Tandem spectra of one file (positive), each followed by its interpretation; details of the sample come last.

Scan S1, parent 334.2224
258.9997, 508
258.2467, 450
258.2125, 447
241.1459, 504
115.0756, 670 = C6H11O2+
113.0595, 645 = C6H9O2+
109.0647, 611 = C7H9O+
101.0596, 504 = C5H9O2+
99.0448, 576 = C5H7O2+
97.0646, 999 = C6H9O+
50.9171, 501
What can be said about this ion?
Composition C16H32NO6+; not identified further. This scan alone may not settle the call. The spectrum may be mixed. Retention 690 s. Collision energy 30.

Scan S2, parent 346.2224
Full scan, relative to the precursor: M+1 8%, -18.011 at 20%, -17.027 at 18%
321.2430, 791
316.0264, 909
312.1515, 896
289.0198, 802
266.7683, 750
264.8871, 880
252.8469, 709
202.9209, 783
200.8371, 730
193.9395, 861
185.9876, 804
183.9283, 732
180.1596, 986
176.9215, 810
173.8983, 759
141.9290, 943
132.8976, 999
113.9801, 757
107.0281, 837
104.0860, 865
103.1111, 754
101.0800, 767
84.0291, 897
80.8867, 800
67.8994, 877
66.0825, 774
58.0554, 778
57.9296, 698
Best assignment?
Best ion formula, uncertain: C17H32NO6+. This scan alone may not settle the call. Much of the strong signal is not assigned to this ion. Retention 690 s. Collision energy 30.

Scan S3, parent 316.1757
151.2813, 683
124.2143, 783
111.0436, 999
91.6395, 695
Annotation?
Best ion formula, uncertain: C15H26NO6+. This ion alone may not settle the call. Much of the strong signal is not assigned to this ion. The spectrum may be mixed. Retention 690 s. Collision energy 30.

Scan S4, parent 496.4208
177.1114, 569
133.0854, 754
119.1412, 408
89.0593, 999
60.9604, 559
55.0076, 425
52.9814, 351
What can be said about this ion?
Best ion formula, uncertain: C26H58NO7+. This scan alone may not settle the call. The spectrum may be mixed. Retention 691 s. Collision energy 30.
Possible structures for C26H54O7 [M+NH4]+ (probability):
- 3,6,9,12,15,18-Hexaoxadotriacontan-1-ol, CCCCCCCCCCCCCCOCCOCCOCCOCCOCCOCCO: 22%
- not listed: 78%

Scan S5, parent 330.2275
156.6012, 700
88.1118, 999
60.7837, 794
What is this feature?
Best ion formula, uncertain: C17H32NO5+. This scan alone may not settle the call. Much of the strong signal is not assigned to this ion. The spectrum may be mixed. Retention 691 s. Collision energy 30.

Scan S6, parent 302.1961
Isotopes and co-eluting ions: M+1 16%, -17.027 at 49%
251.9804, 789
150.9912, 752
140.0619, 999 = C11H8+•
101.0593, 818 = C5H9O2+
99.0445, 851 = C5H7O2+
Which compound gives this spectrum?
Best ion formula, uncertain: C15H28NO5+. Retention 690 s. Collision energy 30.

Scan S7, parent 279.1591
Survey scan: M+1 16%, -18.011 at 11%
221.5276, 53
149.0230, 999 = C8H5O3+ loss of C8H18O
104.3090, 54
87.5200, 52
57.0700, 49 = C4H9+
What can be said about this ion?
Tentatively Dibutyl phthalate, CCCCOC(=O)c1ccccc1C(=O)OCCCC or a related isomer (C16H22O4, [M+H]+). This scan alone may not settle the call. Retention 690 s. Collision energy 30.
Possible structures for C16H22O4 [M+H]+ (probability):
- Dibutyl phthalate, CCCCOC(=O)c1ccccc1C(=O)OCCCC: 29%
- Diisobutyl phthalate, CC(C)COC(=O)c1ccccc1C(=O)OCC(C)C: 8%
- Octyl hydrogen phthalate, CCCCCCCCOC(=O)c1ccccc1C(=O)O: 6%
- MEHP, CCCCC(CC)COC(=O)c1ccccc1C(=O)O: 4%
- not listed: 53%

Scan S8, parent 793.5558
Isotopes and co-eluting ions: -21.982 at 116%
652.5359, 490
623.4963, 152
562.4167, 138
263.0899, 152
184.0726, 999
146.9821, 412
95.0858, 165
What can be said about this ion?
Composition C45H79NO8P+; not identified further. The selected precursor is its M+1 isotope peak. Retention 691 s. Collision energy 30.

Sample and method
Species: Caenorhabditis elegans
Instrument: Thermo Orbitrap ID-X Tribrid
Study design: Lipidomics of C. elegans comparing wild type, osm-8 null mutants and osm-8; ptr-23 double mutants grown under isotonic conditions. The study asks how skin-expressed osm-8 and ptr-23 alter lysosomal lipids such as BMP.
Run details: time: day 1 adult; method: positive mode lipidomics, C18; medium: NGM plates with OP50, 51 mM NaCl; material: whole worms (day 1 adults); genotype: osm-8(dr170) ptr-23(dr180) double mutant
Data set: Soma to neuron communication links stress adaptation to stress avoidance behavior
